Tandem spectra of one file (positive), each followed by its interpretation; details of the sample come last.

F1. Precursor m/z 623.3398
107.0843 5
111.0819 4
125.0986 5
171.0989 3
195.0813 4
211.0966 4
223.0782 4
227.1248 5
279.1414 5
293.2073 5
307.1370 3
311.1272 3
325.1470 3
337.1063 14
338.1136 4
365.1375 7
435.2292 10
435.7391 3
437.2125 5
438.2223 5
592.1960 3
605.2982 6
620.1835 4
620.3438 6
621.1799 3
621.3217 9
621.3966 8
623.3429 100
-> Best ion formula, uncertain: C31H52NaO11+. The call may need more than this one scan. Observed at 330 s.

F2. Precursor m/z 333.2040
105.0309 4 C5H6NaO+
149.0591 100 C9H9O2+
150.0626 9
165.0581 4
333.2035 63 C18H30NaO4+ (precursor)
-> C18H30NaO4+; most likely C18H30O4 as [M+Na]+. No structure assigned. This ion alone may not settle the call. Observed at 330 s.

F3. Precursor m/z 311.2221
99.0813 6 C6H11O+
131.0883 4
275.1992 7 C18H27O2+
293.2110 100 C18H29O3+
294.2158 21
-> C18H31O4+; most likely C18H30O4 as [M+H]+. No structure assigned. Observed at 331 s.
Possible structures for C18H30O4 [M+H]+ (probability): Plymuthipyranone B, CCCCCCCCCC1CC(=O)C(=C(O)CCC)C(=O)O1, p=19% | 3-(1-hydroxyoctylidene)-6-pentyloxane-2,4-dione, CCCCCCCC(O)=C1C(=O)CC(CCCCC)OC1=O, p=8% | 3-(1-hydroxydecylidene)-6-propyloxane-2,4-dione, CCCCCCCCCC(O)=C1C(=O)CC(CCC)OC1=O, p=6% | something else, p=67%

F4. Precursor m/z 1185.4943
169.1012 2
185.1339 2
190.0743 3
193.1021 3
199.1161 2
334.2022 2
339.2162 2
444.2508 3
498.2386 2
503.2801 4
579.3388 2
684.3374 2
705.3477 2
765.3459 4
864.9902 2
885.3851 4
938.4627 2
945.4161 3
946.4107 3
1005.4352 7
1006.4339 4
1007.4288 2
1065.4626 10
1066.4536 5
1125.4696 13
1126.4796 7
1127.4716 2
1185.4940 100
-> Neutral losses: C2H4O2 to 1125.4696. Fragments with one fitting formula: 169.1012 C13H13+. Observed at 331 s.

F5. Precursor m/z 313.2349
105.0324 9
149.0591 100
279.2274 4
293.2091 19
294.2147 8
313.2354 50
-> The ion is C16H34NaO4+. This ion alone may not settle the call. Observed at 332 s.

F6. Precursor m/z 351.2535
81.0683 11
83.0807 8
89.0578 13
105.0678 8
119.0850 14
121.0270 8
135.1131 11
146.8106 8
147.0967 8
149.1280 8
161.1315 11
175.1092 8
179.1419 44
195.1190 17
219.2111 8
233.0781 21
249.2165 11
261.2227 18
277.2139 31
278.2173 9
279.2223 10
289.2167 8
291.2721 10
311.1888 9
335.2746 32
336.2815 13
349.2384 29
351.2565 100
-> Neutral losses: C5H8O4 to 219.2111. Fragments with one fitting formula: 149.1280 C6H17N2O2+, 135.1131 C5H15N2O2+, 119.0850 C9H11+. Observed at 333 s.

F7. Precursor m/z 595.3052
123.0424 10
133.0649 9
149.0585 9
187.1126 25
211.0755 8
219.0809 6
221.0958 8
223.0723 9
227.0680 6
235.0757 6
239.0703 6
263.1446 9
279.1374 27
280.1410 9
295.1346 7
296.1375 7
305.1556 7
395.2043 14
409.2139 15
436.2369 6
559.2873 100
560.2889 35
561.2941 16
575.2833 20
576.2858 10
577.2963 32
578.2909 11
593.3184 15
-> Best ion formula, uncertain: C38H43O6+. A better scan would help confirm this. Observed at 333 s.

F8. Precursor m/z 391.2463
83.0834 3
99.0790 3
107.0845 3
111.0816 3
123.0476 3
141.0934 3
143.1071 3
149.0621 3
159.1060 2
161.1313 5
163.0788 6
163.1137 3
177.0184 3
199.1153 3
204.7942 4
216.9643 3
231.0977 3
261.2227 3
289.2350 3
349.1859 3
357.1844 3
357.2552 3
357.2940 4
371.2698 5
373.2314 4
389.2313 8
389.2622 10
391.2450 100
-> Fragments with one fitting formula: 143.1071 C8H15O2+. Observed at 334 s.

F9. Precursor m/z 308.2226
89.0576 9
95.0486 7 C6H7O+
95.0842 8
99.0812 16 C6H11O+
109.0937 7
109.1071 8
119.0868 9
125.0971 8
149.0870 9
151.0981 25 C9H13NO+•
163.1151 8
164.1072 50 C10H14NO+
165.1148 11 C10H15NO+•
176.1429 10 C12H18N+
187.0675 10
189.1170 8
192.1360 45
193.1445 14
198.8871 7
262.2181 10
290.2124 100 C18H28NO2+
291.2114 34
291.2510 29
292.2215 15
293.2142 30
299.1343 12
306.1594 9
308.2207 77 C18H30NO3+ (precursor)
-> C18H30NO3+; most likely C18H29NO3 as [M+H]+. No structure assigned. Observed at 334 s.
Possible structures for C18H29NO3 [M+H]+ (probability): O=C(O)CC1(CN2CC3(CCCCC3)CC2=O)CCCCC1, p=21% | something else, p=79%

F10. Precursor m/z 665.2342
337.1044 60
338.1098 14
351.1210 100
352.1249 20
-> Formula candidates: C26H41N4O14S+, score 0.10. Observed at 336 s.

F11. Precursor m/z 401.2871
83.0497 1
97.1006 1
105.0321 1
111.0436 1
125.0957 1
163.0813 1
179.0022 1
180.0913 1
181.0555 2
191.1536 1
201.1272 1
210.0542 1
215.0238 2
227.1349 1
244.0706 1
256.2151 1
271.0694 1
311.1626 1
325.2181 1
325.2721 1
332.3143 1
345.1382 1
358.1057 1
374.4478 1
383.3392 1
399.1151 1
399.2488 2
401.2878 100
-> Best ion formula, uncertain: C20H42NaO6+. This ion alone may not settle the call. Observed at 336 s.

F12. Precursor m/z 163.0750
95.0883 3
105.0325 25 C7H5O+
119.0495 27 C8H7O+
120.0540 2
123.0761 2
145.0622 2
163.0746 100 C10H11O2+ (precursor)
-> C10H11O2+; most likely C10H10O2 as [M+H]+. No structure assigned. A better scan would help confirm this. Observed at 337 s.
Possible structures for C10H10O2 [M+H]+ (probability): Allyl benzoate, C=CCOC(=O)c1ccccc1, p=26% | Benzoylacetone, CC(=O)CC(=O)c1ccccc1, p=7% | 3,4-dimethoxy-7-methylidenebicyclo[4.1.0]hepta-1,3,5-triene, C=C1c2cc(OC)c(OC)cc21, p=5% | something else, p=62%

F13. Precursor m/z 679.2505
337.1040 11 C18H18NaO5+
351.1202 100 C19H20NaO5+
352.1243 21
365.1368 19
-> Best ion formula, uncertain: C38H40NaO10+. Observed at 337 s.

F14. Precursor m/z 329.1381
105.0303 7
119.0492 51 C8H7O+
120.0512 5
149.0598 77 C9H9O2+
150.0658 14
163.0745 100 C10H11O2+
164.0796 12
-> C19H21O5+; most likely C19H20O5 as [M+H]+. No structure assigned. A better scan would help confirm this. Observed at 337 s.

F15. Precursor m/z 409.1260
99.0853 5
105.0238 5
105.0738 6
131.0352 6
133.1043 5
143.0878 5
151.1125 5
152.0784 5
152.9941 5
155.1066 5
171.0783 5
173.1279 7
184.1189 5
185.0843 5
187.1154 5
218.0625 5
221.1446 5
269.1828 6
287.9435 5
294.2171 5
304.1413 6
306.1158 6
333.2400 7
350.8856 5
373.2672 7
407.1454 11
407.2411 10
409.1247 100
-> Best ion formula, uncertain: C21H22NaO7+. A better scan would help confirm this. Observed at 338 s.

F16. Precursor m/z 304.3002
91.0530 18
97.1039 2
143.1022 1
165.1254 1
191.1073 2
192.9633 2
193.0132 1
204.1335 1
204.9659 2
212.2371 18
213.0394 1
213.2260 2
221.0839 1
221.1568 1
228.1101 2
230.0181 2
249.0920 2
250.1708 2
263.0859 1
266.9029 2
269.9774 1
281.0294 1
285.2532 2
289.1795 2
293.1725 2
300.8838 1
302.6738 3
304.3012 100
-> Best ion formula, uncertain: C21H38N+. Observed at 338 s.

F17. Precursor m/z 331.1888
83.0851 6 C6H11+
105.0340 6 C7H5O+
109.1017 5 C8H13+
119.0512 10
149.0600 100 C9H9O2+
150.0640 6
163.0751 11 C10H11O2+
312.2427 4
331.1897 87 C20H27O4+ (precursor)
-> Best ion formula, uncertain: C20H27O4+. A better scan would help confirm this. Observed at 339 s.

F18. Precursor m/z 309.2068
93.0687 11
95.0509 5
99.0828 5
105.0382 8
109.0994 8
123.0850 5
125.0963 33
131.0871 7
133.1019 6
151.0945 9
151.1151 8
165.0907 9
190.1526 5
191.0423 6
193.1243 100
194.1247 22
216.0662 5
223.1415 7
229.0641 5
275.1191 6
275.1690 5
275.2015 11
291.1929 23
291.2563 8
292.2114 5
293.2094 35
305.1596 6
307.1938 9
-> Best ion formula, uncertain: C18H29O4+. Much of the strong signal is not assigned to this ion. Observed at 340 s.

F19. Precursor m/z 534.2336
105.0314 7
149.0605 100 C9H9O2+
150.0626 7
193.0858 15 C11H13O3+
307.1190 34 C19H17NO3+•
308.1197 9
351.1426 12 C18H23O7+
531.3643 14
532.3643 8
-> Best ion formula, uncertain: C27H36NO10+. This ion alone may not settle the call. Observed at 341 s.

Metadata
Sample origin: Homo sapiens
MS platform: maXis
Study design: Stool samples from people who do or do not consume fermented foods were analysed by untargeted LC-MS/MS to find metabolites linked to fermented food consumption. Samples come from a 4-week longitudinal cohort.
Material: feces
Project: Danone fermentation study
